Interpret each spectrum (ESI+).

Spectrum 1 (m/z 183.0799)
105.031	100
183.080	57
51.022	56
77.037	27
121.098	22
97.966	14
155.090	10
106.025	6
Tentatively Benzophenone, O=C(c1ccccc1)c1ccccc1 (C13H10O, [M+H]+). Elutes at 24.9 min.

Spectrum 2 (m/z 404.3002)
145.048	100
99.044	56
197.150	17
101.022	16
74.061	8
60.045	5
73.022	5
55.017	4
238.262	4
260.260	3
Ion formula probably C21H42NO6+. Elutes at 25.8 min.
Annotated peaks: m/z 60.045 C2H6NO+ | m/z 74.061 C3H8NO+ | m/z 99.044 C5H7O2+ | m/z 101.022 C4H5O3+ | m/z 145.048 C6H9O4+

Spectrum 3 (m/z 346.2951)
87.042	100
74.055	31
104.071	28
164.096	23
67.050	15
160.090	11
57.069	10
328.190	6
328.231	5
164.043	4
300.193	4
Ion formula probably C19H40NO4+. Elutes at 26.2 min.
Annotated peaks: m/z 57.069 C4H9+ | m/z 87.042 C4H7O2+ | m/z 104.071 C4H10NO2+

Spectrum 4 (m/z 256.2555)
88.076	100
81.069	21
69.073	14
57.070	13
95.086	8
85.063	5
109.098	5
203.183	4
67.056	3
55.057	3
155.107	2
Unassigned. Elutes at 25.7 min.

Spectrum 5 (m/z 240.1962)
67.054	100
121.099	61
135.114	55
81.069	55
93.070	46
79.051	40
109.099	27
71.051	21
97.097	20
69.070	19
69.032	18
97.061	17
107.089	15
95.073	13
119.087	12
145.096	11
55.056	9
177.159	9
Ion formula probably C14H26NO2+. Elutes at 24.5 min.
Annotated peaks: m/z 55.056 C4H7+ | m/z 67.054 C5H7+ | m/z 69.032 C4H5O+ | m/z 69.070 C5H9+ | m/z 81.069 C6H9+ | m/z 93.070 C7H9+ | m/z 119.087 C9H11+ | m/z 121.099 C9H13+

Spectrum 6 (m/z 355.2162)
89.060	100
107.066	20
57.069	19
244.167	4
[M+H]+ of C16H34O6S; probably 2-(2-dodecoxyethoxy)ethyl hydrogen sulfate, CCCCCCCCCCCCOCCOCCOS(=O)(=O)O or a near isomer. Elutes at 25.8 min.
Annotated peaks: m/z 57.069 C4H9+ | m/z 89.060 C4H9O2+
Structure candidates for C16H34O6S [M+H]+, most likely first: 2-(2-dodecoxyethoxy)ethyl hydrogen sulfate, CCCCCCCCCCCCOCCOCCOS(=O)(=O)O 0.70 | none of these 0.30

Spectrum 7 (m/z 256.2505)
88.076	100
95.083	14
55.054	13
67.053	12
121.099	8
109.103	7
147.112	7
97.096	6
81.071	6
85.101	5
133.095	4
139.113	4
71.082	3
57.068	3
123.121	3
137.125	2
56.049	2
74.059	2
Small ions: 55.054 C4H7+. Elutes at 25.7 min.

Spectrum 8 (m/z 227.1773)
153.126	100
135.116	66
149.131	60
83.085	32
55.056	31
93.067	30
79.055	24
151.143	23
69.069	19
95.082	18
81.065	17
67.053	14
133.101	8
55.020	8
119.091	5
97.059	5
Small ions: 133.101 C10H13+, 83.085 C6H11+, 79.055 C6H7+, 69.069 C5H9+. Ranked ion formulas (unconfirmed): C12H23N2O2+, score 0.48. Elutes at 25.4 min.

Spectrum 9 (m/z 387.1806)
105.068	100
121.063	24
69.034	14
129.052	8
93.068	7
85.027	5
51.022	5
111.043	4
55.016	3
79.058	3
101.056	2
Ion C22H27O6+, likely [M+H]+ of C22H26O6; structure open. Elutes at 24.1 min.
Annotated peaks: m/z 51.022 C4H3+ | m/z 69.034 C4H5O+ | m/z 85.027 C4H5O2+ | m/z 105.068 C8H9+ | m/z 121.063 C8H9O+
Structure candidates for C22H26O6 [M+H]+, most likely first: Cc1ccc(C2OC3COC(c4ccc(C)cc4)OC3C(C(O)CO)O2)cc1 0.34 | Cc1ccccc1C1(C)OC2COC(c3ccccc3)OC2C(C(O)CO)O1 0.11 | Cc1ccc(C2OCC(C(O)C(O)C3COC(c4ccc(C)cc4)O3)O2)cc1 0.06 | CC1(c2ccccc2)OC2COC(C)(c3ccccc3)OC2C(C(O)CO)O1 0.05 | Cc1ccc(C2OCC(C3OC(c4ccc(C)cc4)OC3C(O)CO)O2)cc1 0.04 | none of these 0.40

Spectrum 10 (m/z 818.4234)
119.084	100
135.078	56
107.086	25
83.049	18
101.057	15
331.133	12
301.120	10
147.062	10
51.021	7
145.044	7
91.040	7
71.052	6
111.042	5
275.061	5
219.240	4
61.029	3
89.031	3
Ion formula probably C46H56N7O7+. Elutes at 25.4 min.
Annotated peaks: m/z 83.049 C5H7O+ | m/z 91.040 C3H7O3+ | m/z 107.086 C8H11+ | m/z 119.084 C9H11+

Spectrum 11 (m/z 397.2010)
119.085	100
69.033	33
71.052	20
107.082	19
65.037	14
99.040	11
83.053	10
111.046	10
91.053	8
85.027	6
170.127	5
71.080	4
Ion formula C24H29O5+; adduct and structure open. A better scan would help confirm this. Elutes at 25.5 min.
Annotated peaks: m/z 65.037 C5H5+ | m/z 69.033 C4H5O+ | m/z 85.027 C4H5O2+ | m/z 91.053 C7H7+ | m/z 119.085 C9H11+
Structure candidates for C24H30O6 [M+H-H2O]+, most likely first: Dimethyldibenzylidene sorbitol, Cc1ccc(C2OC3COC(c4ccc(C)c(C)c4)OC3C(C(O)CO)O2)cc1C 0.17 | Cc1ccc(C)c(C2OC3COC(c4cc(C)ccc4C)OC3C(C(O)CO)O2)c1 0.06 | none of these 0.77

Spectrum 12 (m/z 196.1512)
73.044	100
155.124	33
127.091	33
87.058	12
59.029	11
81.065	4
Likely siloxane background ion. Elutes at 25.9 min.

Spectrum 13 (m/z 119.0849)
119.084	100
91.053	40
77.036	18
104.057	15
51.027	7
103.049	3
Ion formula C9H11+; adduct and structure open. Elutes at 25.5 min.

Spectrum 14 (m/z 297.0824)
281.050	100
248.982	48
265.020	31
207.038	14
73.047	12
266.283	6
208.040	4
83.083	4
Likely siloxane background ion. Elutes at 26.0 min.

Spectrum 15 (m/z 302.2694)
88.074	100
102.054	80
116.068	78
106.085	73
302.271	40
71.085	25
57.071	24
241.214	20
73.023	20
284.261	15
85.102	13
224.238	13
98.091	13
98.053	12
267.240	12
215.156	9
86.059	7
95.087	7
Ion formula C17H36NO3+; adduct and structure open. A better scan would help confirm this. Elutes at 26.0 min.

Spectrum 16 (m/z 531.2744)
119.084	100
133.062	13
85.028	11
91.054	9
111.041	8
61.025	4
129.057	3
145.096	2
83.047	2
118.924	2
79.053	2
Ranked ion formulas (unconfirmed): C29H40KN4O3+, score 0.67. Top candidate: [M+K]+ of C29H40N4O3. If C29H40KN4O3+: peaks explained: 133.062 C4H9N2O3+, 119.084 C9H11+, 91.054 C7H7+, 85.028 C4H5O2+. Elutes at 25.6 min.

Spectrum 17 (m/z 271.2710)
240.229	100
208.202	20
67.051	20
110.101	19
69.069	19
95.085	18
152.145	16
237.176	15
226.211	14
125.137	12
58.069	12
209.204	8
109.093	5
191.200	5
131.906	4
Mass differences fit C2H7N to 226.211. Small ions: 69.069 C5H9+. Elutes at 24.5 min.

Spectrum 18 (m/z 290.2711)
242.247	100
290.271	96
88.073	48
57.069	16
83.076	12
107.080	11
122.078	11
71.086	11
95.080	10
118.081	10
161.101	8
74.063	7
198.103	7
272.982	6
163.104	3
Small ions: 71.086 C5H11+, 57.069 C4H9+. Elutes at 25.0 min.

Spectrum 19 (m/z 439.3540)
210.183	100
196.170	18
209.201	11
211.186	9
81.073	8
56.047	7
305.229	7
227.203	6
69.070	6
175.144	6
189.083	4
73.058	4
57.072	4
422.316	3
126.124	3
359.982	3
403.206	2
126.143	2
Ion formula probably C25H47N2O4+. Elutes at 24.8 min.
Annotated peaks: m/z 69.070 C5H9+ | m/z 175.144 C8H19N2O2+ | m/z 196.170 C12H22NO+ | m/z 209.201 C13H25N2+ | m/z 210.183 C13H24NO+

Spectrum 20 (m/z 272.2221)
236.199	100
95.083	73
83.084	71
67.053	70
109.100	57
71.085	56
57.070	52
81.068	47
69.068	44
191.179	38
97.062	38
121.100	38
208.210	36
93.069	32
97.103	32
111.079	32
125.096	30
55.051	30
Ion formula C15H30NO3+; adduct and structure open. A better scan would help confirm this. Elutes at 24.4 min.
Annotated peaks: m/z 57.070 C4H9+ | m/z 67.053 C5H7+ | m/z 71.085 C5H11+ | m/z 83.084 C6H11+ | m/z 93.069 C7H9+ | m/z 109.100 C8H13+ | m/z 111.079 C7H11O+ | m/z 121.100 C9H13+ | m/z 125.096 C8H13O+ | m/z 191.179 C14H23+ (CH7NO3 lost) | m/z 236.199 C15H26NO+ (2 H2O lost)

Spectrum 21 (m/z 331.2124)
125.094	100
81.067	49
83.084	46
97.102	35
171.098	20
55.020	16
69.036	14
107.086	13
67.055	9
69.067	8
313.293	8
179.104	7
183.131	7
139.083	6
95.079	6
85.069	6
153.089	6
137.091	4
Ion C17H31O6+, likely [M+H]+ of C17H30O6; structure open. A better scan would help confirm this. Elutes at 24.3 min.
Annotated peaks: m/z 67.055 C5H7+ | m/z 83.084 C6H11+ | m/z 107.086 C8H11+ | m/z 125.094 C8H13O+ | m/z 153.089 C9H13O2+

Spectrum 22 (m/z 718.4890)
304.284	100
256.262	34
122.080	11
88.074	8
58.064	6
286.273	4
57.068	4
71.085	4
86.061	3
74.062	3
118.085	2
Small ions: 122.080 C4H12NO3+, 88.074 C4H10NO+, 58.064 C3H8N+. Ranked ion formulas (unconfirmed): C41H68NO9+, score 0.20. Elutes at 25.6 min.

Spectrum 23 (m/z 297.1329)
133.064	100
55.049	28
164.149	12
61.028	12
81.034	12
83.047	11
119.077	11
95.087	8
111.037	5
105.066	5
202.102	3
Small ions: 81.034 C5H5O+, 61.028 C2H5O2+. Elutes at 25.0 min.

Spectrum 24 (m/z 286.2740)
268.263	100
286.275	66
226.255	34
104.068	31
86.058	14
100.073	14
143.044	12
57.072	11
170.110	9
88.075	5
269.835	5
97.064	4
Ion formula probably C17H36NO2+. A better scan would help confirm this. Elutes at 26.0 min.

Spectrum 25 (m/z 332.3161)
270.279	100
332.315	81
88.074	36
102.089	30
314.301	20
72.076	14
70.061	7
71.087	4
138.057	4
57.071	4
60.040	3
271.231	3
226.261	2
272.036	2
Ion C19H42NO3+, likely [M+H]+ of C19H41NO3; structure open. Elutes at 25.6 min.
Annotated peaks: m/z 71.087 C5H11+ | m/z 88.074 C4H10NO+ | m/z 102.089 C5H12NO+ | m/z 270.279 C17H36NO+ (C2H6O2 lost) | m/z 314.301 C19H40NO2+ (H2O lost) | m/z 332.315 C19H42NO3+ (precursor)
Structure candidates for C19H41NO3 [M+H]+, most likely first: CCCCCCCCCCCCCN(CCO)CCOCCO (in silico) 0.20 | none of these 0.80

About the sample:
Organism: Vibrio cholerae
MS platform: 6530A Q-TOF LC/MS
Study design: Untargeted metabolomics of Vibrio cholerae grown as planktonic cells or biofilm and exposed to a sublethal dose of silver nanoparticles or left unexposed. The design has four groups (growth mode by AgNP exposure) to test whether the metabolic response depends on growth mode.
Medium: Lysogeny Broth
Strain: O1 El Tor A1552 smooth variant
Title: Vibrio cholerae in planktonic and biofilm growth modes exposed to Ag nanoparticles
Tags: vibrio cholerae, silver nanoparticles, planktonic, biofilm
Repository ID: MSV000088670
